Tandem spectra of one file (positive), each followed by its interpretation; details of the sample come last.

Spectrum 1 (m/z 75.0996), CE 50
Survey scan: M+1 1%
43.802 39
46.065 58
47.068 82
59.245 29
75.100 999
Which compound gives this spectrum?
Ion formula C4H12N+; adduct and structure open. What was isolated is the M+1 isotope of that ion. Retention 1081 s.

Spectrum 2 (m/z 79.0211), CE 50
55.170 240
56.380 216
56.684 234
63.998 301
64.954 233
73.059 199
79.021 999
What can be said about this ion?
Likely formula C2H6OS ([M+H]+, ion C2H7OS+). Retention 1082 s.

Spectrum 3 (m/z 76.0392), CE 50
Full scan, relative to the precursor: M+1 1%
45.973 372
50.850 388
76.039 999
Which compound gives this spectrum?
Tentative composition C2H6NO2+. A better scan would help confirm this. Retention 1084 s.

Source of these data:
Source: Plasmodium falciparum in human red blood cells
Mass spectrometer: Thermo Orbitrap Exploris 240
Sample metadata: health: infected; material: red blood cells; dose: 41 µM; time: 12 h; strain: PfD7-GFP; chromatography: HILIC; Atlantis Premier BEH Z-HILIC (100 x 2.1mm, 1.7um)
Title: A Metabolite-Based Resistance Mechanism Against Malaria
